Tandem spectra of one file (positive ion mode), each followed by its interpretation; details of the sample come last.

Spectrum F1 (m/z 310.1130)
72.0814:100[C4H10N+] 118.0863:40[C5H12NO2+] 55.0550:8[C4H7+] 131.0701:3 85.0291:2 113.0597:2
Call: Likely formula C11H19NO9 ([M+H]+, ion C11H20NO9+). Collision energy 27.5.
Possible structures for C11H19NO9 [M+H]+ (probability): 0.16 CC(C)C(NC(=O)C(O)C(O)C(O)C(O)C(=O)O)C(=O)O (in silico); 0.84 not listed

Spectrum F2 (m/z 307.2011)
148.1119:100[C10H14N+] 133.0884:9 307.2011:7[C17H27N2O3+ (precursor)] 105.0701:3
Call: Likely formula C17H26N2O3 ([M+H]+, ion C17H27N2O3+). Collision energy 27.5.

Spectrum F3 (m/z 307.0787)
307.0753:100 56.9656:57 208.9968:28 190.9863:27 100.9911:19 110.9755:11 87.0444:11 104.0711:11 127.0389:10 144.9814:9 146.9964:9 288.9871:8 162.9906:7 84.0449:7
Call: Low-mass fragments fit 127.0389 C6H7O3+, 104.0711 C4H10NO2+, 87.0444 C4H7O2+, 84.0449 C4H6NO+. Formula: undetermined. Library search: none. Collision energy 27.5.

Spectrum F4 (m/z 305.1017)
139.0388:100[C7H7O3+] 137.0595:55[C8H9O2+] 147.0438:23[C9H7O2+] 119.0493:6[C8H7O+] 141.0213:5 111.0441:4[C6H7O2+] 122.0361:4 175.0754:4 179.0700:4 95.0494:3 161.0594:3 221.0806:3 91.0544:3 193.0860:3
Call: [M+H]+ of C16H16O6; best candidate, uncertain: Symplocosidin, COc1cc(C2Oc3cc(O)cc(O)c3CC2O)ccc1O. Collision energy 27.5.
Possible structures for C16H16O6 [M+H]+ (probability): 0.57 Symplocosidin, COc1cc(C2Oc3cc(O)cc(O)c3CC2O)ccc1O; 0.10 4'-O-Methylcatechin, COc1ccc(C2Oc3cc(O)cc(O)c3CC2O)cc1O; 0.33 not listed

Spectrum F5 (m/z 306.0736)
126.0104:100[C6H5ClN+] 144.0208:62[C6H7ClNO+] 85.0288:16[C4H5O2+] 146.0600:12[C9H8NO+] 69.0342:6[C4H5O+] 139.0388:5[C7H7O3+] 126.0549:4[C6H8NO2+] 90.0343:4[C6H4N+] 127.0389:4[C6H7O3+] 81.0340:2 81.0703:2 97.0287:2 57.0342:2 125.0965:2
Call: Tentatively OCC1OC(OCc2ccc(Cl)nc2)C(O)C(O)C1O or a related isomer (C12H16ClNO6, [M+H]+). Collision energy 27.5.
Possible structures for C12H16ClNO6 [M+H]+ (probability): 0.39 OCC1OC(OCc2ccc(Cl)nc2)C(O)C(O)C1O; 0.61 not listed

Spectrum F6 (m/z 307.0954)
186.0758:100[C8H12NO4+] 84.0449:69[C4H6NO+] 114.0551:51[C5H8NO2+] 160.0425:47[C6H10NO2S+] 56.0503:45[C3H6N+] 114.0373:44[C5H8NS+] 307.0956:43[C11H19N2O6S+ (precursor)] 243.0794:39[C10H15N2O3S+] 218.0478:36[C8H12NO4S+] 142.0497:33[C6H8NO3+] 168.0652:27[C8H10NO3+] 140.0704:26[C7H10NO2+] 170.0809:25[C8H12NO3+] 289.0843:22[C11H17N2O5S+]
Call: Tentative composition C11H19N2O6S+. Collision energy 27.5.

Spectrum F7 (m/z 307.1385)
146.0599:100 145.0857:28[C7H13O3+] 85.0289:23[C4H5O2+] 81.0704:23[C6H9+] 127.0752:22[C7H11O2+] 109.0650:21[C7H9O+] 174.0549:7 139.0389:7[C7H7O3+] 99.0807:7[C6H11O+] 69.0342:7[C4H5O+] 70.0294:6 97.0287:6[C5H5O2+] 79.0547:4[C6H7+] 57.0343:4[C3H5O+]
Call: Likely formula C13H22O8 ([M+H]+, ion C13H23O8+). Collision energy 27.5.
Possible structures for C13H22O8 [M+H]+ (probability): 0.14 CCC1(C)COC(=O)C1OC1OC(CO)C(O)C(O)C1O; 0.07 CC1=C(OC2OC(CO)C(O)C(O)C2O)CC(C)OC1O; 0.04 OCC1=CCC(O)CC1OC1C(O)C(O)OC(CO)C1O; 0.75 not listed

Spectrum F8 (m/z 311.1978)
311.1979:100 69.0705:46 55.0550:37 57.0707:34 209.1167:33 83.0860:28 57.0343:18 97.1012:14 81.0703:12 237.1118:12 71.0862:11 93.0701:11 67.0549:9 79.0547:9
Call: Low-mass fragments fit 97.1012 C7H13+, 93.0701 C7H9+, 83.0860 C6H11+, 81.0703 C6H9+, 79.0547 C6H7+, 71.0862 C5H11+, 69.0705 C5H9+, 67.0549 C5H7+, 57.0343 C3H5O+. Formula: undetermined. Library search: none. Collision energy 27.5.

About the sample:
Source given for the study: Cercis glabra
Acquired on: Q Exactive
Project: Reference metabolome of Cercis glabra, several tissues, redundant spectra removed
